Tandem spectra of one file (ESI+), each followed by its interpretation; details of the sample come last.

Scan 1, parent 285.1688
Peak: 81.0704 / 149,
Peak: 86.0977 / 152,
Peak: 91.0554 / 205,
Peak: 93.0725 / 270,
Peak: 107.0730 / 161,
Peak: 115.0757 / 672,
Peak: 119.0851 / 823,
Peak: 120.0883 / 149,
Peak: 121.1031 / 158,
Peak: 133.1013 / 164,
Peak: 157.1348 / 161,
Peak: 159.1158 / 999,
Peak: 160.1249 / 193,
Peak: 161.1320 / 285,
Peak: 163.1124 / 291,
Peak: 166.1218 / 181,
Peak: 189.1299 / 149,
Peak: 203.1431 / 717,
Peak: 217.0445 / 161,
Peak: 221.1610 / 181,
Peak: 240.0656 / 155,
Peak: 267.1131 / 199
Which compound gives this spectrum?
Fragments with one fitting formula: 161.1320 C12H17+, 133.1013 C10H13+, 119.0851 C9H11+, 115.0757 C6H11O2+, 81.0704 C6H9+. RT = 2.3 min

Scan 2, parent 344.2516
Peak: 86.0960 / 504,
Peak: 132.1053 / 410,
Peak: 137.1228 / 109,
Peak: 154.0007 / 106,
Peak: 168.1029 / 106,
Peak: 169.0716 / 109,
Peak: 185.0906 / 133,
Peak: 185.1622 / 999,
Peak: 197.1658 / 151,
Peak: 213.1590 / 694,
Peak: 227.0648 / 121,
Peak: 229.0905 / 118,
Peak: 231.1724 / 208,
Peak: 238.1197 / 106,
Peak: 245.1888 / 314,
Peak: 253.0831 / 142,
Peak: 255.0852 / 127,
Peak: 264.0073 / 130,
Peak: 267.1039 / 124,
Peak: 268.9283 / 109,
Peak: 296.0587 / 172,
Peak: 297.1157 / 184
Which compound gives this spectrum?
Fragments with one fitting formula: 86.0960 C5H12N+. Often a marker: 86.0960 (leucine or isoleucine immonium); isomers are possible. RT = 2.0 min

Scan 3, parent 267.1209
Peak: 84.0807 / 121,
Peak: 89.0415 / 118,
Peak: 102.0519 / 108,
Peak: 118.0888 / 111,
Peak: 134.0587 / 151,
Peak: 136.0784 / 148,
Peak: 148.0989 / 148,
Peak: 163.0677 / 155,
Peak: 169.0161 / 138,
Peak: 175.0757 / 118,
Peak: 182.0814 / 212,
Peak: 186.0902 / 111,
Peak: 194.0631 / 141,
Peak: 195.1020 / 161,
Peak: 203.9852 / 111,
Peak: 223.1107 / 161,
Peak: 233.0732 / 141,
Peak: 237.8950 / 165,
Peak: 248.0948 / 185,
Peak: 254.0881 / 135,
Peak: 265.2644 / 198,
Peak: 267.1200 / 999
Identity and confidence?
Fragments with one fitting formula: 84.0807 C5H10N+. Often a marker: 84.0807 (lysine or pipecolate immonium); isomers are possible. RT = 1.6 min

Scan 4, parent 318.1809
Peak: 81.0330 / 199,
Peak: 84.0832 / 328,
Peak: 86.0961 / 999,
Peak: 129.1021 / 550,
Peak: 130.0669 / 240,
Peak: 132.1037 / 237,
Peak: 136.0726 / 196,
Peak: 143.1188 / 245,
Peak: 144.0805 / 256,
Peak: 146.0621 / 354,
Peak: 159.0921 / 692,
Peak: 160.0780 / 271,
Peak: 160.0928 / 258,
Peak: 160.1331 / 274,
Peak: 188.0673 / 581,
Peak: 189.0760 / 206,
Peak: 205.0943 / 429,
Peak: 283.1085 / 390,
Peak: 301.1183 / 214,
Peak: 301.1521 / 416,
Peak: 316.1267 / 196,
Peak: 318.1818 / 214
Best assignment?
Likely H-ile-trp-oh, CCC(C)C(N)C(=O)NC(Cc1c[nH]c2ccccc12)C(=O)O or a close isomer (C17H23N3O3, [M+H]+). RT = 2.4 min

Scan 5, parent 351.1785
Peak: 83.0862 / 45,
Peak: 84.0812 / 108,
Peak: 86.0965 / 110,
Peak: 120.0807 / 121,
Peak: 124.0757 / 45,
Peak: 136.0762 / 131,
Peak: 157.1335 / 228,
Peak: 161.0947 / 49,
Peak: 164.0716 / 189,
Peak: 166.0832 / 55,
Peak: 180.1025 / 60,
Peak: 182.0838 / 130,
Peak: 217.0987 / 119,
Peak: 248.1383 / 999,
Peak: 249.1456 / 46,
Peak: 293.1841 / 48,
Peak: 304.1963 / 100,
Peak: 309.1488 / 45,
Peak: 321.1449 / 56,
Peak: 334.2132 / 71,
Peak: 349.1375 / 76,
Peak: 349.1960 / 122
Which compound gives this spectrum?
Fragments with one fitting formula: 157.1335 C8H17N2O+, 120.0807 C8H10N+, 86.0965 C5H12N+, 84.0812 C5H10N+. RT = 2.5 min

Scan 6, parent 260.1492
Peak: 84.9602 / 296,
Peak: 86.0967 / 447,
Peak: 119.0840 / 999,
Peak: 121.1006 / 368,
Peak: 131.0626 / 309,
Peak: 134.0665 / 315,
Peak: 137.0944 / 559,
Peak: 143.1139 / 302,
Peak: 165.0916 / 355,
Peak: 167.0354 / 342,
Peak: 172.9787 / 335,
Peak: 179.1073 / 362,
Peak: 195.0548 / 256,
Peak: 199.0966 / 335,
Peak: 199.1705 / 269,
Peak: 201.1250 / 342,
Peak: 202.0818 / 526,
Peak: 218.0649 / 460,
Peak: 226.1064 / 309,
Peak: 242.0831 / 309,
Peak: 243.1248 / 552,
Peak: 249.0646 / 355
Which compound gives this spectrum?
Ion formula probably C12H22NO5+. Some main peaks are unassigned, so the spectrum may be mixed. RT = 1.3 min

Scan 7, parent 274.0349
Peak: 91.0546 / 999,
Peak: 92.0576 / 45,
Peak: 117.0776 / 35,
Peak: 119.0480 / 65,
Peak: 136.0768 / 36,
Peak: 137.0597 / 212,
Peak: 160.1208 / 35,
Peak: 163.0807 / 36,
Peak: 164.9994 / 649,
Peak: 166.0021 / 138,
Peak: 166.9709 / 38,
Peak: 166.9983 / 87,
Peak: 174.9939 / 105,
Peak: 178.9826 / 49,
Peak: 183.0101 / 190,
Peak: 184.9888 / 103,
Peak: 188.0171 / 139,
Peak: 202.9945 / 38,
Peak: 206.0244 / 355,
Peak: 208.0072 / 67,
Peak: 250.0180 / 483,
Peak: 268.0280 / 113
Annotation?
Reads as iron adduct ion (FeC7H17NO5Na+). (p = 0.70). RT = 1.8 min

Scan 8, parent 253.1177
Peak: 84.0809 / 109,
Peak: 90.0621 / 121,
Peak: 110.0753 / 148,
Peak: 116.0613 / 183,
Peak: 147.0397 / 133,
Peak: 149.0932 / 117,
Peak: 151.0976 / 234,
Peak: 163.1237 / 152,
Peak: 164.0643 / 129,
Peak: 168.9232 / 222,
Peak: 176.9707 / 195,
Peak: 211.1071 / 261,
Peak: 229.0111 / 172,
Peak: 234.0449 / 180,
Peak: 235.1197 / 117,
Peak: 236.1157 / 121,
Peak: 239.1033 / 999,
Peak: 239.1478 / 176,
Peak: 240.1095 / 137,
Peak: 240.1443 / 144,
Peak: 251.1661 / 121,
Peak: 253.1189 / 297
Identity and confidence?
Ion formula probably C12H17N2O4+. RT = 2.1 min

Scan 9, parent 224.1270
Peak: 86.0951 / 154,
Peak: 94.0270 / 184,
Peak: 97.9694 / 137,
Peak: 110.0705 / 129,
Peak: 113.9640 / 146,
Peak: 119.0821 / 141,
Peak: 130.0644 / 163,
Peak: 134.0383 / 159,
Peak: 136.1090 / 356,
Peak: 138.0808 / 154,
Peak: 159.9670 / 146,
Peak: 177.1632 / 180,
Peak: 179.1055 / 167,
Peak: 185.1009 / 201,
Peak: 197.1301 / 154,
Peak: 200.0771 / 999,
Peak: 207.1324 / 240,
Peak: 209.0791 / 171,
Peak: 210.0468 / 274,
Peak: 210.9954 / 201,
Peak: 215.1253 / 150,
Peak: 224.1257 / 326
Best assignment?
Neutral losses: CH3NO to 179.1055. RT = 2.2 min

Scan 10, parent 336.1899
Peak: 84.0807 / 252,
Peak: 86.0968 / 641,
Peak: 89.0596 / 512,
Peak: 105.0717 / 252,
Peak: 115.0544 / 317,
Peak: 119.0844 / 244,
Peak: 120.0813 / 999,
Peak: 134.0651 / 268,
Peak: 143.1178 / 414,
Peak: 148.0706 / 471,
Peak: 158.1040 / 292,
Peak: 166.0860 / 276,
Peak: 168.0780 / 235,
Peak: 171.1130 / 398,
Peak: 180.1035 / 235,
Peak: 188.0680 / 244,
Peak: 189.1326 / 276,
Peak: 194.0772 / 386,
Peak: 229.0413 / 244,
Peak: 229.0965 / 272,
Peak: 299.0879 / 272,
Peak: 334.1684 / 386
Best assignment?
Fragments with one fitting formula: 171.1130 C8H15N2O2+, 143.1178 C7H15N2O+, 120.0813 C8H10N+, 115.0544 C9H7+, 89.0596 C4H9O2+, 86.0968 C5H12N+, 84.0807 C5H10N+. Often a marker: 120.0813 (phenylalanine immonium), 89.0596 (polyethylene glycol unit), 86.0968 (leucine or isoleucine immonium); isomers are possible. RT = 2.4 min

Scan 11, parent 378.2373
Peak: 86.0955 / 988 C5H12N+,
Peak: 120.0816 / 999 C8H10N+,
Peak: 130.0638 / 156,
Peak: 131.0861 / 217 C10H11+,
Peak: 180.1087 / 169,
Peak: 183.0892 / 152 C9H13NO3+•,
Peak: 185.1644 / 496 C10H21N2O+,
Peak: 190.0932 / 163,
Peak: 190.1238 / 150,
Peak: 210.1124 / 240 C11H16NO3+,
Peak: 213.1624 / 511,
Peak: 216.1289 / 184,
Peak: 217.1243 / 163,
Peak: 219.1489 / 292 C13H19N2O+,
Peak: 245.0962 / 199,
Peak: 247.1409 / 290,
Peak: 279.1720 / 481 C18H21N3+•,
Peak: 334.2282 / 158,
Peak: 359.2354 / 230,
Peak: 376.1421 / 152,
Peak: 376.1723 / 219,
Peak: 376.2337 / 171
Annotation?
Ion formula probably C20H32N3O4+. A better scan would help confirm this. (p = 0.74). RT = 2.5 min.
Possible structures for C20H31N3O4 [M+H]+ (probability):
6% Val-Ile-Phe, CCC(C)C(NC(=O)C(N)C(C)C)C(=O)NC(Cc1ccccc1)C(=O)O
4% Ile-Val-Phe, CCC(C)C(N)C(=O)NC(C(=O)NC(Cc1ccccc1)C(=O)O)C(C)C
3% Leu-Val-Phe, CC(C)CC(N)C(=O)NC(C(=O)NC(Cc1ccccc1)C(=O)O)C(C)C
3% Val-Leu-Phe, CC(C)CC(NC(=O)C(N)C(C)C)C(=O)NC(Cc1ccccc1)C(=O)O
84% something else

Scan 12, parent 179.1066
Peak: 91.0527 / 369,
Peak: 92.0616 / 87,
Peak: 95.0845 / 104 C7H11+,
Peak: 105.0759 / 99,
Peak: 117.0669 / 58,
Peak: 119.0532 / 97,
Peak: 119.0851 / 999 C9H11+,
Peak: 121.0591 / 116,
Peak: 124.0728 / 73,
Peak: 129.1034 / 85,
Peak: 133.1020 / 327 C10H13+,
Peak: 134.1015 / 58,
Peak: 135.0776 / 61,
Peak: 137.0580 / 109,
Peak: 137.0959 / 65 C9H13O+,
Peak: 144.0474 / 143,
Peak: 147.1121 / 107,
Peak: 156.0901 / 90,
Peak: 159.9647 / 95,
Peak: 161.0942 / 58,
Peak: 168.0575 / 107,
Peak: 179.1072 / 625 C11H15O2+ precursor
Annotation?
Ion C11H15O2+, likely [M+H]+ of C11H14O2; structure open. (p = 0.77). RT = 1.4 min.
Possible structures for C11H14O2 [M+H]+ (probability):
13% 2-Phenylpropyl Acetate, CC(=O)OCC(C)c1ccccc1
87% something else

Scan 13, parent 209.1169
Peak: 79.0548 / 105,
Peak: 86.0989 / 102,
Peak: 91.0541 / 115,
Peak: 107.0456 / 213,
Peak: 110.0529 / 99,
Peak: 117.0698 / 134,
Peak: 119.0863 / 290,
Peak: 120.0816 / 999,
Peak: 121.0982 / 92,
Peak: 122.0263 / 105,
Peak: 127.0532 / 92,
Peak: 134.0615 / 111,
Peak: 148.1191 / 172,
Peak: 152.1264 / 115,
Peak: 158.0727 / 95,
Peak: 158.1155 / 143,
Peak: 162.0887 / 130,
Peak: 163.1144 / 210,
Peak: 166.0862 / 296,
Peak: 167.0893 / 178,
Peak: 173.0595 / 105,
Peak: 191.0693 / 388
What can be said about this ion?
Fragments with one fitting formula: 117.0698 C9H9+, 91.0541 C7H7+. RT = 1.0 min

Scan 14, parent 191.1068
Peak: 79.0550 / 92 C6H7+,
Peak: 91.0537 / 80 C7H7+,
Peak: 93.0678 / 85,
Peak: 95.0467 / 66,
Peak: 116.0423 / 88,
Peak: 116.9722 / 104,
Peak: 120.0833 / 107,
Peak: 121.0993 / 66,
Peak: 131.0831 / 137,
Peak: 133.1006 / 90 C10H13+,
Peak: 134.0175 / 76,
Peak: 134.9461 / 69,
Peak: 135.0833 / 69,
Peak: 135.1171 / 83 C10H15+,
Peak: 144.0455 / 69,
Peak: 145.1014 / 142 C11H13+,
Peak: 145.9710 / 92,
Peak: 149.0984 / 121,
Peak: 163.1119 / 987 C11H15O+,
Peak: 164.1151 / 147,
Peak: 180.0348 / 71,
Peak: 191.1073 / 999 C12H15O2+ precursor
Identity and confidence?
Ion C12H15O2+, likely [M+H]+ of C12H14O2; structure open. (p = 0.82). RT = 1.4 min.
Possible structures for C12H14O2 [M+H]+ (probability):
28% Ligustilide, CCCC=C1OC(=O)C2=C1CCC=C2
7% 3-butan-2-ylidene-4,5-dihydro-2-benzofuran-1-one, CCC(C)=C1OC(=O)C2=C1CCC=C2
6% 6-ethenyl-3,6-dimethyl-4,7-dihydro-1-benzofuran-5-one, C=CC1(C)Cc2occ(C)c2CC1=O
59% something else

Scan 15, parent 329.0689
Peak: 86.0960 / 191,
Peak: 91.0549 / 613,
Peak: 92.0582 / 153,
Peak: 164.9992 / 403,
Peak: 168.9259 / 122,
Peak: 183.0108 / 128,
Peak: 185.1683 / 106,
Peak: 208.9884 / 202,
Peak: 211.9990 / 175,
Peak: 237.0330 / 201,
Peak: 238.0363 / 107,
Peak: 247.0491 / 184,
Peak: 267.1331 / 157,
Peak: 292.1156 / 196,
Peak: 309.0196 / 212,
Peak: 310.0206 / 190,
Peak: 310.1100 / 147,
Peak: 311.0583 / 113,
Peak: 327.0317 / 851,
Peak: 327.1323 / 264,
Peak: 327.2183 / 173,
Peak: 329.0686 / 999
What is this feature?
Neutral losses: H2O to 311.0583, C6H10O4 to 183.0108. Fragments with one fitting formula: 86.0960 C5H12N+. Often a marker: 86.0960 (leucine or isoleucine immonium); isomers are possible. RT = 1.8 min

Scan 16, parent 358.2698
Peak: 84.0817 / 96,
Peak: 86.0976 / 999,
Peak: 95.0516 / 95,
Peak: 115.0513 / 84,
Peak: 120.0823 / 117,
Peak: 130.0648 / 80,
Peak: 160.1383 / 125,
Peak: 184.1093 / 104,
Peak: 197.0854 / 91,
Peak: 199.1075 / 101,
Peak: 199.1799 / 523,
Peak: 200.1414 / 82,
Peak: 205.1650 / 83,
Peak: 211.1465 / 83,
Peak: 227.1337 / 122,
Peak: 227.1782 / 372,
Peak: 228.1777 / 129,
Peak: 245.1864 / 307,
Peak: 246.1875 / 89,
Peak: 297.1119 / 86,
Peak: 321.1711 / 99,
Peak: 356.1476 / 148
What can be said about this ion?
The ion is C18H36N3O4+. RT = 2.5 min

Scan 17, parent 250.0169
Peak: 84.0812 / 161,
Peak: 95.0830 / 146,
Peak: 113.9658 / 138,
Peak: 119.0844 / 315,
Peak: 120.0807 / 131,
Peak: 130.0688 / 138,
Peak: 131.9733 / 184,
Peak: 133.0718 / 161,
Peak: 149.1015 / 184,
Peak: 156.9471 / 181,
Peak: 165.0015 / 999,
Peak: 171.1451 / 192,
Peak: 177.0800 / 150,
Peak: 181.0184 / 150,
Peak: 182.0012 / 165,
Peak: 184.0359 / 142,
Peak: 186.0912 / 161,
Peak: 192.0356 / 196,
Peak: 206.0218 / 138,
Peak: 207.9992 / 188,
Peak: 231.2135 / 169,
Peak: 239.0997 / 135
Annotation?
Unassigned. RT = 1.9 min

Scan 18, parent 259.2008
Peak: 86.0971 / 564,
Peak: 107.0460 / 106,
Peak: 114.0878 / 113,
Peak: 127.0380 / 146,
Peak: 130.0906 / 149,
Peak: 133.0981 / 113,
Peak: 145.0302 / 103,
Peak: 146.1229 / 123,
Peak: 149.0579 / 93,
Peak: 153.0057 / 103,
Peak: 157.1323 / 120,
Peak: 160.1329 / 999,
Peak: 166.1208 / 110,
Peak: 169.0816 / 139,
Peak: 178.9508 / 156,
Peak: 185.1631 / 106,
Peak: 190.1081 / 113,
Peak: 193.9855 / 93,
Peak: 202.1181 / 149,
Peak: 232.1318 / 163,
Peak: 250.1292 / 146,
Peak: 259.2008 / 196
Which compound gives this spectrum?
Fragments with one fitting formula: 160.1329 C8H18NO2+. RT = 2.1 min

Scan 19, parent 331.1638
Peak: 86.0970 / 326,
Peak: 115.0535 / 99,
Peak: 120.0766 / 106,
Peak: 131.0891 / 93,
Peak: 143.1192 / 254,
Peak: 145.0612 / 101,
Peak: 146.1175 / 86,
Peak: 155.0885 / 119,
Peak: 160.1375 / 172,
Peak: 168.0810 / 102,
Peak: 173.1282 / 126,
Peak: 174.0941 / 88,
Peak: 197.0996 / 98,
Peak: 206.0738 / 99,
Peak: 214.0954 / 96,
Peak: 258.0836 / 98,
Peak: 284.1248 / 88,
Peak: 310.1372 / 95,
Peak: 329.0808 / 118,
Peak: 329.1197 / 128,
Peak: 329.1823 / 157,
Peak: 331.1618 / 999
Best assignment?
Ion formula probably C16H24N2NaO4+. Another ion of the same compound would help confirm this. RT = 2.4 min

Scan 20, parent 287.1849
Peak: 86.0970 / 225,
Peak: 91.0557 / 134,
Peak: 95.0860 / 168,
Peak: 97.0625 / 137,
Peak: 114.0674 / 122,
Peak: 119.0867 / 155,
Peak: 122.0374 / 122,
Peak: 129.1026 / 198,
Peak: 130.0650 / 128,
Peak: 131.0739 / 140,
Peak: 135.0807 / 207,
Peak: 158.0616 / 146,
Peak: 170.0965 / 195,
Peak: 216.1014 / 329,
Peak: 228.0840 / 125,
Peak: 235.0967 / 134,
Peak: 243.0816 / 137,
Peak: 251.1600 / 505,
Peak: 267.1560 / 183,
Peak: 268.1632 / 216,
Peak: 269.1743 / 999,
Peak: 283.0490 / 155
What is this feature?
Neutral losses: H2O to 269.1743. Fragments with one fitting formula: 170.0965 C12H12N+, 130.0650 C9H8N+, 129.1026 C6H13N2O+, 95.0860 C7H11+. RT = 1.3 min

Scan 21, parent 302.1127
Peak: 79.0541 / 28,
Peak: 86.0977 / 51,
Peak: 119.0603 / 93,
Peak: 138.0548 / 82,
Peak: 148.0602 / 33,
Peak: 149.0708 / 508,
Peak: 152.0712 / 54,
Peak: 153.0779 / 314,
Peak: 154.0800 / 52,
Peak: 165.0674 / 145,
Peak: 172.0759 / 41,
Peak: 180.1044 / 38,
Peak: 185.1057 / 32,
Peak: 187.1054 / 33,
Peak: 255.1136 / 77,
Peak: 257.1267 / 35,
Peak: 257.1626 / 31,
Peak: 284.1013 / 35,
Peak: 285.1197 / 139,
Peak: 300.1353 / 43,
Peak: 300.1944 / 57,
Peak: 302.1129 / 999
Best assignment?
Formula candidates: C15H16N3O4+ (score 0.33, explains 41%). Fragments with one fitting formula: 148.0602 C5H10NO4+, 138.0548 C7H8NO2+, 119.0603 C7H7N2+, 79.0541 C6H7+. RT = 2.5 min

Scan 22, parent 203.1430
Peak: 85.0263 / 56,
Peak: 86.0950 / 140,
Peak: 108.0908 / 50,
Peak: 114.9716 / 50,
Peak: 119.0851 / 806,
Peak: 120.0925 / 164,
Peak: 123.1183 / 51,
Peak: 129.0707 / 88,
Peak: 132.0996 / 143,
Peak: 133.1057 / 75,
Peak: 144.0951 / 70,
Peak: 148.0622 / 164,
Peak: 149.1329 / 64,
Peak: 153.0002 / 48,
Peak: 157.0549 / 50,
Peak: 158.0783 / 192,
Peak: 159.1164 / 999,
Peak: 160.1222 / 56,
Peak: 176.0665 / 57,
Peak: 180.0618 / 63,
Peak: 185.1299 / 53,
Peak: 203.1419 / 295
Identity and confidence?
Fragments with one fitting formula: 159.1164 C12H15+, 149.1329 C11H17+, 119.0851 C9H11+. RT = 2.3 min

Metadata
Species: Homo sapiens
Instrument: maXis
Material: feces (swab extract)
Method: RP C18 LC-MS/MS positive, maXis qTOF
Extract: 90% ethanol
Dataset: AMG 500 antibiotics 09222016
MassIVE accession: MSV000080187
